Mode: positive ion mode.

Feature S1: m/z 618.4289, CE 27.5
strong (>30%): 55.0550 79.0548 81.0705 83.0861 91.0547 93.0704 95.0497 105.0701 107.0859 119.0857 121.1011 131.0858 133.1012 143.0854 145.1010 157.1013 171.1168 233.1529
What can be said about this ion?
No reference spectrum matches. Ranked ion formulas (unconfirmed): C43H56NO2+, score 0.13. Fragments with one fitting formula: 171.1168 C13H15+, 157.1013 C12H13+, 145.1010 C11H13+, 143.0854 C11H11+, 133.1012 C10H13+, 131.0858 C10H11+, 121.1011 C9H13+, 119.0857 C9H11+, 107.0859 C8H11+, 105.0701 C8H9+, 95.0497 C6H7O+, 93.0704 C7H9+, 91.0547 C7H7+, 83.0861 C6H11+, 81.0705 C6H9+, 79.0548 C6H7+.

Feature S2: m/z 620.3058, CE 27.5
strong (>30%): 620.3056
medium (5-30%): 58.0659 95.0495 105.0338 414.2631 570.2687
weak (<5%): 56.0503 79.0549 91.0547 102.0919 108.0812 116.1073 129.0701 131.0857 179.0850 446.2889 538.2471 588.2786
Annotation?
Ion formula probably C32H46NO11+. (p = 0.81).
Assigned peaks: 56.0503: C3H6N+ | 58.0659: C3H8N+ | 79.0549: C6H7+ | 91.0547: C7H7+ | 95.0495: C6H7O+ | 102.0919: C5H12NO+ | 105.0338: C7H5O+ | 108.0812: C7H10N+ | 116.1073: C6H14NO+ | 129.0701: C10H9+ | 131.0857: C10H11+ | 179.0850: C14H11+ | 414.2631: C25H36NO4+ | 446.2889: C26H40NO5+ | 570.2687: C31H40NO9+ | 588.2786: C31H42NO10+ | 620.3056: C32H46NO11+ precursor

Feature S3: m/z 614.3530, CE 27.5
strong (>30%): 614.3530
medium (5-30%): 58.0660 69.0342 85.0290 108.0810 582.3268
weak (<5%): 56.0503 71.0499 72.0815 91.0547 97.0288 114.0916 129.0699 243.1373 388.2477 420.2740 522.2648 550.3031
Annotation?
Ion formula probably C31H52NO11+. (p = 0.58).
Assigned peaks: 56.0503: C3H6N+ | 58.0660: C3H8N+ | 69.0342: C4H5O+ | 71.0499: C4H7O+ | 72.0815: C4H10N+ | 85.0290: C4H5O2+ | 91.0547: C7H7+ | 97.0288: C5H5O2+ | 108.0810: C7H10N+ | 114.0916: C6H12NO+ | 129.0699: C10H9+ | 243.1373: C16H19O2+ | 388.2477: C23H34NO4+ | 420.2740: C24H38NO5+ | 550.3031: C29H44NO9+ | 582.3268: C30H48NO10+ | 614.3530: C31H52NO11+ precursor

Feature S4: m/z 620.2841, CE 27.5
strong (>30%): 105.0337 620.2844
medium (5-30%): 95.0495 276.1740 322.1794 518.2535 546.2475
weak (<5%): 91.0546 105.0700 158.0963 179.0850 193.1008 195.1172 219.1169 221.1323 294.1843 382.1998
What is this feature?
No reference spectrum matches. Ranked ion formulas (unconfirmed): C35H42NO9+, score 0.28. Fragments with one fitting formula: 95.0495 C6H7O+.

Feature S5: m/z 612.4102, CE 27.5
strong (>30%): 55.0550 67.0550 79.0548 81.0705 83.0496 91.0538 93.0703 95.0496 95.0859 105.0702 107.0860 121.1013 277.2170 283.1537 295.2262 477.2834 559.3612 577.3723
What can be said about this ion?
C33H58NO9+; most likely C33H54O9 as [M+NH4]+. No structure assigned. (p = 0.74).
Assigned peaks: 55.0550: C4H7+ | 67.0550: C5H7+ | 79.0548: C6H7+ | 81.0705: C6H9+ | 83.0496: C5H7O+ | 91.0538: C7H7+ | 93.0703: C7H9+ | 95.0496: C6H7O+ | 95.0859: C7H11+ | 105.0702: C8H9+ | 107.0860: C8H11+ | 121.1013: C9H13+ | 277.2170: C18H29O2+ | 283.1537: C15H23O5+ | 295.2262: C18H31O3+ | 559.3612: C33H51O7+ | 577.3723: C33H53O8+

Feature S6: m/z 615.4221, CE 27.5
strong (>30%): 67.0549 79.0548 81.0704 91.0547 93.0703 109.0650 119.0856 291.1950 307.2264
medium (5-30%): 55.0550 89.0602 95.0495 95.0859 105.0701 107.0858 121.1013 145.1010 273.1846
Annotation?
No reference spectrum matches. Ranked ion formulas (unconfirmed): C30H64O10P+, score 0.51; C32H59N2O9+, score 0.27; C35H60NaO7+, score 0.14. Top candidate: [M+H]+ of C30H63O10P. Under C30H64O10P+: main product ions: 307.2264 C19H31O3+, 291.1950 C18H27O3+, 273.1846 C18H25O2+, 145.1010 C11H13+, 121.1013 C9H13+, 119.0856 C9H11+, 109.0650 C7H9O+, 107.0858 C8H11+, 105.0701 C8H9+, 95.0859 C7H11+, 95.0495 C6H7O+, 93.0703 C7H9+, 91.0547 C7H7+, 89.0602 C4H9O2+, 81.0704 C6H9+, 79.0548 C6H7+, 67.0549 C5H7+, 55.0550 C4H7+.

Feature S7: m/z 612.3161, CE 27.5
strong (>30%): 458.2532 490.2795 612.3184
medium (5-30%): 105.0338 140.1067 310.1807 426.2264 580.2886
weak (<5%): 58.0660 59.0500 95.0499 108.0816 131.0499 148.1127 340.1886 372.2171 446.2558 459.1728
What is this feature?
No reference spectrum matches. Ranked ion formulas (unconfirmed): C34H46NO9+, score 0.44. Fragments with one fitting formula: 148.1127 C10H14N+, 108.0816 C7H10N+, 95.0499 C6H7O+.

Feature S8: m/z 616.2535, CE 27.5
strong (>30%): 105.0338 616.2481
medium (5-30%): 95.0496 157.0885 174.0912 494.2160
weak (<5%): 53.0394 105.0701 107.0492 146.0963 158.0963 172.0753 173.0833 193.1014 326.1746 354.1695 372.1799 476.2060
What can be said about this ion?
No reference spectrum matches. Ranked ion formulas (unconfirmed): C35H38NO9+, score 0.45. Fragments with one fitting formula: 95.0496 C6H7O+.

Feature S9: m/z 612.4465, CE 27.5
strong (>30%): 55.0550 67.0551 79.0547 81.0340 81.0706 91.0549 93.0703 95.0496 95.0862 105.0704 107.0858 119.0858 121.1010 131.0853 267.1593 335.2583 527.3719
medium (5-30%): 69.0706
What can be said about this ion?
C34H62NO8+; most likely C34H58O8 as [M+NH4]+. No structure assigned. (p = 0.80).
Assigned peaks: 55.0550: C4H7+ | 67.0551: C5H7+ | 69.0706: C5H9+ | 79.0547: C6H7+ | 81.0340: C5H5O+ | 81.0706: C6H9+ | 91.0549: C7H7+ | 93.0703: C7H9+ | 95.0496: C6H7O+ | 95.0862: C7H11+ | 105.0704: C8H9+ | 107.0858: C8H11+ | 119.0858: C9H11+ | 121.1010: C9H13+ | 131.0853: C10H11+ | 267.1593: C15H23O4+ | 335.2583: C21H35O3+ | 527.3719: C33H51O5+

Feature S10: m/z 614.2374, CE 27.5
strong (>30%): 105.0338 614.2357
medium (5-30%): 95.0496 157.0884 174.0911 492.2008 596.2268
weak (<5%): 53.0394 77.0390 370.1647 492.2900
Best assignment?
Ion formula probably C35H36NO9+. (p = 0.72).
Assigned peaks: 95.0496: C6H7O+ | 105.0338: C7H5O+ | 157.0884: C11H11N+• | 174.0911: C11H12NO+ | 492.2008: C28H30NO7+ | 596.2268: C35H34NO8+ | 614.2357: C35H36NO9+ precursor

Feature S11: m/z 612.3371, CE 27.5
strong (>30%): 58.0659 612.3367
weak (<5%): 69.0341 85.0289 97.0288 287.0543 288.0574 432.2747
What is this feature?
C31H50NO11+; most likely C31H49NO11 as [M+H]+. No structure assigned. Class: Prenol lipids. (p = 0.81).
Assigned peaks: 58.0659: C3H8N+ | 69.0341: C4H5O+ | 85.0289: C4H5O2+ | 97.0288: C5H5O2+ | 432.2747: C25H38NO5+ | 612.3367: C31H50NO11+ precursor

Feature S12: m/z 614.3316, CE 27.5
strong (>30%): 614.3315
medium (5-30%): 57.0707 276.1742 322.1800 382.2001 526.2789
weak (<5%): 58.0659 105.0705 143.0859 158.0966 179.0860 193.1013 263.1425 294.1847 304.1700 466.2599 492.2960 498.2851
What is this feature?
C34H48NO9+; most likely C34H47NO9 as [M+H]+. No structure assigned. Class: Prenol lipids. (p = 0.72).
Assigned peaks: 57.0707: C4H9+ | 58.0659: C3H8N+ | 105.0705: C8H9+ | 143.0859: C11H11+ | 158.0966: C11H12N+ | 179.0860: C14H11+ | 193.1013: C15H13+ | 263.1425: C19H19O+ | 276.1742: C20H22N+ | 294.1847: C20H24NO+ | 304.1700: C21H22NO+ | 322.1800: C21H24NO2+ | 382.2001: C23H28NO4+ | 466.2599: C28H36NO5+ | 492.2960: C27H42NO7+ | 498.2851: C29H40NO6+ | 526.2789: C30H40NO7+ | 614.3315: C34H48NO9+ precursor

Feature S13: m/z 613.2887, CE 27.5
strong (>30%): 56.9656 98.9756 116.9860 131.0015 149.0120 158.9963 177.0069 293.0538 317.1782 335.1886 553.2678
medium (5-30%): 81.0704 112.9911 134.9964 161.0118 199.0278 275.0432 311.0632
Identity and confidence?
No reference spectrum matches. No formula scored well. Losses from the precursor: C2H4O2 to 553.2678. Fragments with one fitting formula: 81.0704 C6H9+.

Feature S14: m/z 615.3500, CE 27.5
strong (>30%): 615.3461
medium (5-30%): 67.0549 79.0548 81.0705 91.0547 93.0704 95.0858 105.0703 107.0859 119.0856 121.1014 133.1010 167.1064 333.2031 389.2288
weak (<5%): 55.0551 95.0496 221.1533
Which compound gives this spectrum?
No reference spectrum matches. Ranked ion formulas (unconfirmed): C33H52NaO9+, score 0.13. Fragments with one fitting formula: 133.1010 C10H13+, 121.1014 C9H13+, 119.0856 C9H11+, 107.0859 C8H11+, 105.0703 C8H9+, 95.0858 C7H11+, 95.0496 C6H7O+, 93.0704 C7H9+, 91.0547 C7H7+, 81.0705 C6H9+, 79.0548 C6H7+, 67.0549 C5H7+.

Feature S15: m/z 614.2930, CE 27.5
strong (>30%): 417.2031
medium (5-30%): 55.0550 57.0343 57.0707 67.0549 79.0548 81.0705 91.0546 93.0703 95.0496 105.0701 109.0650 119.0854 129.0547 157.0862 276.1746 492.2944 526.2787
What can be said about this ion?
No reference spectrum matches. Ranked ion formulas (unconfirmed): C31H45NNaO10+, score 0.10. Fragments with one fitting formula: 157.0862 C8H13O3+, 129.0547 C6H9O3+, 119.0854 C9H11+, 109.0650 C7H9O+, 105.0701 C8H9+, 95.0496 C6H7O+, 93.0703 C7H9+, 91.0546 C7H7+, 81.0705 C6H9+, 79.0548 C6H7+, 67.0549 C5H7+, 57.0343 C3H5O+.

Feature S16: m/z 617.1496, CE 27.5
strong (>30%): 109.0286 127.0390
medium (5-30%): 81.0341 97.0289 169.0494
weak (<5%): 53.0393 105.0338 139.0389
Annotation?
[M+H]+ of C29H28O15; a weak lead is CC(=O)OCC1OC(Oc2c(-c3ccc(O)cc3)oc3cc(O)cc(O)c3c2=O)C(OC(C)=O)C(OC(C)=O)C1OC(C)=O or something close to it. Class: Flavonoids. (p = 0.51).
Assigned peaks: 53.0393: C4H5+ | 81.0341: C5H5O+ | 97.0289: C5H5O2+ | 105.0338: C7H5O+ | 109.0286: C6H5O2+ | 127.0390: C6H7O3+ | 139.0389: C7H7O3+ | 169.0494: C8H9O4+
Ranked candidates for C29H28O15 [M+H]+: CC(=O)OCC1OC(Oc2c(-c3ccc(O)cc3)oc3cc(O)cc(O)c3c2=O)C(OC(C)=O)C(OC(C)=O)C1OC(C)=O 0.35 | CC(=O)OCC1OC(Oc2cc(O)c3c(=O)cc(-c4ccc(O)c(O)c4)oc3c2)C(OC(C)=O)C(OC(C)=O)C1OC(C)=O 0.05 | none of these 0.60

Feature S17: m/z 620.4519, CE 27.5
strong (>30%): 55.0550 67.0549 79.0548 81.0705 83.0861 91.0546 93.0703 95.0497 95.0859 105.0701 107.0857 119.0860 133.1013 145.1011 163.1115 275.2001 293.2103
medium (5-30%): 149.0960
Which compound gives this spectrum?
Ion formula probably C36H62NO7+. (p = 0.81).
Assigned peaks: 55.0550: C4H7+ | 67.0549: C5H7+ | 79.0548: C6H7+ | 81.0705: C6H9+ | 83.0861: C6H11+ | 91.0546: C7H7+ | 93.0703: C7H9+ | 95.0497: C6H7O+ | 95.0859: C7H11+ | 105.0701: C8H9+ | 107.0857: C8H11+ | 119.0860: C9H11+ | 133.1013: C10H13+ | 145.1011: C11H13+ | 149.0960: C10H13O+ | 163.1115: C11H15O+ | 275.2001: C18H27O2+ | 293.2103: C18H29O3+

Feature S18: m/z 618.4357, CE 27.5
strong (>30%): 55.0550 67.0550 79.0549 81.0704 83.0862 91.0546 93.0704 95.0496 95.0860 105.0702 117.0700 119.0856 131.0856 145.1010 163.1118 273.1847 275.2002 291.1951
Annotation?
C36H60NO7+; most likely C36H56O7 as [M+NH4]+. No structure assigned. (p = 0.82).
Assigned peaks: 55.0550: C4H7+ | 67.0550: C5H7+ | 79.0549: C6H7+ | 81.0704: C6H9+ | 83.0862: C6H11+ | 91.0546: C7H7+ | 93.0704: C7H9+ | 95.0496: C6H7O+ | 95.0860: C7H11+ | 105.0702: C8H9+ | 117.0700: C9H9+ | 119.0856: C9H11+ | 131.0856: C10H11+ | 145.1010: C11H13+ | 163.1118: C11H15O+ | 273.1847: C18H25O2+ | 275.2002: C18H27O2+ | 291.1951: C18H27O3+

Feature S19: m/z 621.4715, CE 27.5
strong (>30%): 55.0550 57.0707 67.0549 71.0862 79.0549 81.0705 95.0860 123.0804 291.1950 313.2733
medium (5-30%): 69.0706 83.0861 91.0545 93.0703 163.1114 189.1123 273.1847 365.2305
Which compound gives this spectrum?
[M+H-H2O]+ of C37H66O8; a weak lead is CCCCCCCCCCCCCCCC(=O)OCC(CO)OC(=O)CC=CCC1C(O)CC(O)C1C=CC(O)CCCCC or something close to it. (p = 0.51).
Assigned peaks: 55.0550: C4H7+ | 57.0707: C4H9+ | 67.0549: C5H7+ | 69.0706: C5H9+ | 71.0862: C5H11+ | 79.0549: C6H7+ | 81.0705: C6H9+ | 83.0861: C6H11+ | 91.0545: C7H7+ | 93.0703: C7H9+ | 95.0860: C7H11+ | 123.0804: C8H11O+ | 163.1114: C11H15O+ | 189.1123: C9H17O4+ | 273.1847: C18H25O2+ | 291.1950: C18H27O3+ | 313.2733: C19H37O3+
Ranked candidates for C37H66O8 [M+H-H2O]+: CCCCCCCCCCCCCCCC(=O)OCC(CO)OC(=O)CC=CCC1C(O)CC(O)C1C=CC(O)CCCCC 0.10 | CCCCCCCCCCCCCCCC(=O)OC(CO)COC(=O)CC=CCC1C(O)CC(O)C1C=CC(O)CCCCC 0.07 | CCCCCCCCCCCCCCCC(=O)OCC(O)COC(=O)CC=CCC1C(O)CC(O)C1C=CC(O)CCCCC 0.06 | none of these 0.77

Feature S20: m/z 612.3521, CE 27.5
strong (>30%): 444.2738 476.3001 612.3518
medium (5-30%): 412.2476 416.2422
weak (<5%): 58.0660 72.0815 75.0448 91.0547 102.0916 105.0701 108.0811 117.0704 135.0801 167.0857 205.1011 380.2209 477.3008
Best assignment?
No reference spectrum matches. Ranked ion formulas (unconfirmed): C35H50NO8+, score 0.56. Under C35H50NO8+: fragment formulas: 476.3001 C27H42NO6+, 444.2738 C26H38NO5+, 416.2422 C24H34NO5+, 412.2476 C25H34NO4+, 380.2209 C24H30NO3+, 205.1011 C16H13+, 167.0857 C13H11+, 135.0801 C9H11O+, 117.0704 C9H9+, 108.0811 C7H10N+, 105.0701 C8H9+, 102.0916 C5H12NO+, 91.0547 C7H7+, 75.0448 C3H7O2+, 72.0815 C4H10N+, 58.0660 C3H8N+.

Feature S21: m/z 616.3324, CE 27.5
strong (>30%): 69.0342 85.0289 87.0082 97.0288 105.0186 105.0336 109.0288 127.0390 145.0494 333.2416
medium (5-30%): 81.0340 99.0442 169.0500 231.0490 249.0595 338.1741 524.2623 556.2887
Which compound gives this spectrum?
Ion formula probably C30H50NO12+. (p = 0.84).
Assigned peaks: 69.0342: C4H5O+ | 81.0340: C5H5O+ | 85.0289: C4H5O2+ | 87.0082: C3H3O3+ | 97.0288: C5H5O2+ | 99.0442: C5H7O2+ | 105.0186: C3H5O4+ | 105.0336: C7H5O+ | 109.0288: C6H5O2+ | 127.0390: C6H7O3+ | 145.0494: C6H9O4+ | 169.0500: C8H9O4+ | 333.2416: C21H33O3+ | 338.1741: C21H24NO3+ | 556.2887: C28H44O11+•

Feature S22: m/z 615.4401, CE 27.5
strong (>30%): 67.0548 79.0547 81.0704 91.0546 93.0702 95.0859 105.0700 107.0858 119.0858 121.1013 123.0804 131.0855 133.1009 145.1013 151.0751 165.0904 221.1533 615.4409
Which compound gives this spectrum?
Ion formula probably C41H59O4+. (p = 0.64).
Assigned peaks: 67.0548: C5H7+ | 79.0547: C6H7+ | 81.0704: C6H9+ | 91.0546: C7H7+ | 93.0702: C7H9+ | 95.0859: C7H11+ | 105.0700: C8H9+ | 107.0858: C8H11+ | 119.0858: C9H11+ | 121.1013: C9H13+ | 123.0804: C8H11O+ | 131.0855: C10H11+ | 133.1009: C10H13+ | 145.1013: C11H13+ | 151.0751: C9H11O2+ | 165.0904: C10H13O2+ | 221.1533: C14H21O2+ | 615.4409: C41H59O4+ precursor

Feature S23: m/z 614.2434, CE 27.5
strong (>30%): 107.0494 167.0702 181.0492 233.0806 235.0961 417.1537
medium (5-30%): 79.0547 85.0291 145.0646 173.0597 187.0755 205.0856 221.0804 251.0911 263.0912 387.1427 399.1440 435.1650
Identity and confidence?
[M+NH4]+ of C28H36O14; a weak lead is COc1cc(C(=O)C2COC(c3cc(OC)c(OC4OC(CO)C(O)C(O)C4O)c(OC)c3)C2CO)cc(OC)c1O or something close to it. Class: Lignan glycosides. (p = 0.51).
Assigned peaks: 79.0547: C6H7+ | 85.0291: C4H5O2+ | 107.0494: C7H7O+ | 145.0646: C10H9O+ | 167.0702: C9H11O3+ | 173.0597: C11H9O2+ | 181.0492: C9H9O4+ | 187.0755: C12H11O2+ | 205.0856: C12H13O3+ | 221.0804: C12H13O4+ | 233.0806: C13H13O4+ | 235.0961: C13H15O4+ | 251.0911: C13H15O5+ | 263.0912: C14H15O5+ | 387.1427: C21H23O7+ | 417.1537: C22H25O8+ | 435.1650: C22H27O9+

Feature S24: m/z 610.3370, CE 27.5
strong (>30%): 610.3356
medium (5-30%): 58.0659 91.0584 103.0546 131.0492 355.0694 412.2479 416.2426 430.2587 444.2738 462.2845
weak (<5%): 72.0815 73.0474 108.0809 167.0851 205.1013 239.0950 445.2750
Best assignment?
Ion formula probably C35H48NO8+. Class: Prenol lipids. (p = 0.84).
Assigned peaks: 58.0659: C3H8N+ | 72.0815: C4H10N+ | 103.0546: C8H7+ | 108.0809: C7H10N+ | 131.0492: C9H7O+ | 167.0851: C13H11+ | 205.1013: C16H13+ | 355.0694: C18H13NO7+• | 412.2479: C25H34NO4+ | 416.2426: C24H34NO5+ | 430.2587: C25H36NO5+ | 444.2738: C26H38NO5+ | 462.2845: C26H40NO6+ | 610.3356: C35H48NO8+ precursor

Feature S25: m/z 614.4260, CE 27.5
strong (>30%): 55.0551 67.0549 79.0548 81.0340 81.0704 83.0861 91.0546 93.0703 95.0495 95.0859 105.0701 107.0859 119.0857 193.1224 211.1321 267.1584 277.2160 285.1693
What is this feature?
C33H60NO9+; most likely C33H56O9 as [M+NH4]+. No structure assigned. (p = 0.79).
Assigned peaks: 55.0551: C4H7+ | 67.0549: C5H7+ | 79.0548: C6H7+ | 81.0340: C5H5O+ | 81.0704: C6H9+ | 83.0861: C6H11+ | 91.0546: C7H7+ | 93.0703: C7H9+ | 95.0495: C6H7O+ | 95.0859: C7H11+ | 105.0701: C8H9+ | 107.0859: C8H11+ | 119.0857: C9H11+ | 193.1224: C12H17O2+ | 267.1584: C15H23O4+ | 277.2160: C18H29O2+ | 285.1693: C15H25O5+

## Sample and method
Species named by the depositors: Aconitum carmichaelii
Acquired on: Q Exactive
Title: Reference metabolome of Aconitum carmichaelii, several tissues, redundant spectra removed
